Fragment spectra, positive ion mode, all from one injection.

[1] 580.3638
Main peaks (> 25 %)	107.085 [C8H11+]	123.080 [C8H11O+]	144.029 [C5H6NO4+]	149.096 [C10H13O+]	161.132 [C12H17+]	170.045 [C7H8NO4+]	187.148 [C14H19+]	286.143 [C17H20NO3+]	312.159 [C19H22NO3+]	428.258	446.269 [C29H36NO3+]	464.279 [C29H38NO4+]	544.342 [C35H46NO4+]	562.352 [C35H48NO5+]	580.362 [C35H50NO6+ (precursor)]
Other peaks (≤ 25 %)	105.070 [C8H9+]	173.133 [C13H17+]	187.112 [C13H15O+]	447.272	465.282	526.331 [C35H44NO3+]	563.356
Best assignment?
Best ion formula, uncertain: C35H50NO6+. This ion alone may not settle the call. Estimated probability 0.58. Elutes at 7.4 min.

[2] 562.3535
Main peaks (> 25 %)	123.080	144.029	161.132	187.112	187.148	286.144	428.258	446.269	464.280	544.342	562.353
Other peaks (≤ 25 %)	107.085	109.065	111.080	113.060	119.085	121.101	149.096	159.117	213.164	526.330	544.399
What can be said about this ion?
Tentative formulas, best first: C35H48NO5+ (96% of fragment height). Assuming C35H48NO5+: main product ions: 544.342 C35H46NO4+, 526.330 C35H44NO3+, 464.280 C29H38NO4+, 446.269 C29H36NO3+, 428.258 C29H34NO2+, 286.144 C17H20NO3+, 213.164 C16H21+, 187.148 C14H19+, 187.112 C13H15O+, 161.132 C12H17+, 159.117 C12H15+, 149.096 C10H13O+, 144.029 C5H6NO4+, 123.080 C8H11O+, 121.101 C9H13+, 119.085 C9H11+, 113.060 C6H9O2+, 111.080 C7H11O+, 109.065 C7H9O+, 107.085 C8H11+. Precursor loses H2O to 544.342. Elutes at 7.4 min.

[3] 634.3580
Main peaks (> 25 %)	142.050 [C6H8NO3+]	173.132 [C13H17+]	186.040 [C7H8NO5+]
Other peaks (≤ 25 %)	105.070 [C8H9+]	107.085 [C8H11+]	109.065 [C7H9O+]	109.101 [C8H13+]	111.080 [C7H11O+]	119.086 [C9H11+]	121.101 [C9H13+]	123.080 [C8H11O+]	144.029 [C5H6NO4+]	145.101 [C11H13+]	147.117 [C11H15+]	154.050 [C7H8NO3+]	159.117 [C12H15+]	168.029 [C7H6NO4+]	173.096 [C12H13O+]	175.148 [C13H19+]	191.107 [C12H15O2+]	199.148 [C15H19+]	314.139 [C18H20NO4+]
What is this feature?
Best ion formula, uncertain: C34H52NO10+. Estimated probability 0.85. Elutes at 7.4 min.

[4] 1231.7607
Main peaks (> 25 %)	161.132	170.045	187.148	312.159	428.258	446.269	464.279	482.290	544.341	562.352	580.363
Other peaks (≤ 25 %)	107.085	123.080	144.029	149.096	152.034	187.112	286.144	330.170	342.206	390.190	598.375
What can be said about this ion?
Fragments with one fitting formula: 170.045 C7H8NO4+, 161.132 C12H17+, 149.096 C10H13O+, 144.029 C5H6NO4+, 123.080 C8H11O+, 107.085 C8H11+. Elutes at 7.4 min.

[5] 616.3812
Main peaks (> 25 %)	121.101 [C9H13+]	123.080 [C8H11O+]	159.117 [C12H15+]	160.024 [C5H6NO5+]	161.132 [C12H17+]	170.044 [C7H8NO4+]	187.148 [C14H19+]	464.279	482.289 [C29H40NO5+]	562.352 [C35H48NO5+]
Other peaks (≤ 25 %)	107.085 [C8H11+]	109.101 [C8H13+]	119.085 [C9H11+]	123.117 [C9H15+]	144.029 [C5H6NO4+]	147.117 [C11H15+]	173.132 [C13H17+]	278.138 [C15H20NO4+]	302.139 [C17H20NO4+]	312.159 [C19H22NO3+]	446.269	465.283
Best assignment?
Likely formula C35H53NO8 ([M+H]+, ion C35H54NO8+). Estimated probability 0.81. Elutes at 7.5 min.

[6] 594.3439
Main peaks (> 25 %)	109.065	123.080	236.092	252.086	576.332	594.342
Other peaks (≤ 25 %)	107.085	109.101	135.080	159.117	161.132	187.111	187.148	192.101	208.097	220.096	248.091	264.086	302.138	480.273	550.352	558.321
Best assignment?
Fragments with one fitting formula: 161.132 C12H17+, 159.117 C12H15+, 135.080 C9H11O+, 123.080 C8H11O+, 109.101 C8H13+, 109.065 C7H9O+, 107.085 C8H11+. Elutes at 7.5 min.

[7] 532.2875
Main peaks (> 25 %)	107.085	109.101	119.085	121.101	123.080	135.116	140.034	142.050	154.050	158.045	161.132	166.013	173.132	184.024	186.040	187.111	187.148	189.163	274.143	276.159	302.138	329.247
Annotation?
Tentative formulas, best first: C22H47NO11P+ (96% of fragment height); C27H43NNaO8+ (100% of fragment height). Fragments with one fitting formula: 173.132 C13H17+, 161.132 C12H17+, 158.045 C6H8NO4+, 154.050 C7H8NO3+, 142.050 C6H8NO3+, 140.034 C6H6NO3+, 135.116 C10H15+, 123.080 C8H11O+, 121.101 C9H13+, 119.085 C9H11+, 109.101 C8H13+, 107.085 C8H11+. Elutes at 7.6 min.

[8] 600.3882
Main peaks (> 25 %)	109.101 [C8H13+]	121.101 [C9H13+]	149.133 [C11H17+]	160.024 [C5H6NO5+]	161.132 [C12H17+]	187.148 [C14H19+]	278.139 [C15H20NO4+]	302.138 [C17H20NO4+]	314.175 [C19H24NO3+]	464.279
Other peaks (≤ 25 %)	105.070 [C8H9+]	107.085 [C8H11+]	119.086 [C9H11+]	123.080 [C8H11O+]	133.101 [C10H13+]	135.117 [C10H15+]	145.101 [C11H13+]	147.117 [C11H15+]	159.117 [C12H15+]	173.132 [C13H17+]	187.112 [C13H15O+]	296.165 [C19H22NO2+]
Best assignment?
Best ion formula, uncertain: C35H54NO7+. Estimated probability 0.61. Elutes at 7.6 min.

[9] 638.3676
Main peaks (> 25 %)	461.339 [C30H46NaO2+]	479.349 [C30H48NaO3+]	550.386 [C33H53NNaO4+]	638.366 [C35H53NNaO8+ (precursor)]
Other peaks (≤ 25 %)	123.042 [C5H8NaO2+]	123.080 [C8H11O+]	335.234 [C22H32NaO+]	353.245 [C22H34NaO2+]	413.266 [C24H38NaO4+]	439.246 [C25H36NaO5+]	443.328 [C30H44NaO+]	462.342	480.353	492.309	497.361	510.318 [C29H45NNaO5+]	512.261 [C27H39NNaO7+]	523.376 [C32H52NaO4+]	576.366 [C34H51NNaO5+]	584.333	602.345	620.355 [C35H51NNaO7+]
Which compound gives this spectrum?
Best ion formula, uncertain: C35H53NNaO8+. This ion alone may not settle the call. Estimated probability 0.68. Elutes at 7.9 min.

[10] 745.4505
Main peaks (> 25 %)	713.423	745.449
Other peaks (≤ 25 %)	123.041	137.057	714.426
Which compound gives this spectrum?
Tentative formulas, best first: C40H66NaO11+ (79% of fragment height). Precursor loses CH4O to 713.423. Elutes at 7.9 min.

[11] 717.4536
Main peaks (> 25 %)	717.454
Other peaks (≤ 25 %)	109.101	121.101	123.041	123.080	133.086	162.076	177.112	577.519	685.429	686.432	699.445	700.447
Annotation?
Composition C39H66NaO10+; not identified further. This ion alone may not settle the call. Elutes at 8.2 min.

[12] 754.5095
Main peaks (> 25 %)	107.085 [C8H11+]	123.080 [C8H11O+]	125.096 [C8H13O+]	149.096 [C10H13O+]	167.107 [C10H15O2+]	247.169 [C16H23O2+]	265.180 [C16H25O3+]	331.226 [C21H31O3+]	461.326 [C28H45O5+]	637.409 [C39H57O7+]	655.420 [C39H59O8+]	673.429 [C39H61O9+]
Other peaks (≤ 25 %)	109.065 [C7H9O+]	109.101 [C8H13+]	123.041	207.138 [C13H19O2+]	263.164 [C16H23O3+]	349.237 [C21H33O4+]	407.279 [C24H39O5+]	495.310	619.399	656.422
What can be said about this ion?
Likely formula C41H68O11 ([M+NH4]+, ion C41H72NO11+). Estimated probability 0.74. Elutes at 8.2 min.

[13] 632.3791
Main peaks (> 25 %)	105.070 [C8H9+]	107.085 [C8H11+]	109.065 [C7H9O+]	142.050 [C6H8NO3+]	161.132 [C12H17+]	186.040 [C7H8NO5+]	189.127 [C13H17O+]	312.159 [C19H22NO3+]
Other peaks (≤ 25 %)	109.101 [C8H13+]	111.080 [C7H11O+]	119.085 [C9H11+]	123.042	123.080 [C8H11O+]	123.117 [C9H15+]	133.101 [C10H13+]	145.101 [C11H13+]	173.132 [C13H17+]	360.217 [C21H30NO4+]	476.279	482.289 [C29H40NO5+]	494.288 [C27H42O8+•]	512.299 [C30H42NO6+]
Identity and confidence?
Best ion formula, uncertain: C35H54NO9+. Estimated probability 0.79. Elutes at 8.3 min.

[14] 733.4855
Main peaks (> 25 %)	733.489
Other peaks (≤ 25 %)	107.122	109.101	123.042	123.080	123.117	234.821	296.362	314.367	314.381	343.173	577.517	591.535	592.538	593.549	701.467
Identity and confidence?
Composition C40H70NaO10+; not identified further. This ion alone may not settle the call. Elutes at 8.5 min.

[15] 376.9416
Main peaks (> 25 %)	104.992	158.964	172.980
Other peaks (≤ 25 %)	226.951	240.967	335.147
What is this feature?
Probably not a sample metabolite as such: salt cluster ion, C6H7O10Na6+. Estimated probability 0.74. Elutes at 10.8 min.

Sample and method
Source: Streptomyces sp.
Instrument: Q Exactive
Preparation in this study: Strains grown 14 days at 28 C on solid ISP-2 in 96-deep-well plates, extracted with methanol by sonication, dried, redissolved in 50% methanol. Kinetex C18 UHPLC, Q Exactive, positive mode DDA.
This injection: method: C18 reversed phase, positive mode DDA, Q Exactive; extract: methanol; time: 14 days; medium: ISP-2 agar; material: culture extract
Title: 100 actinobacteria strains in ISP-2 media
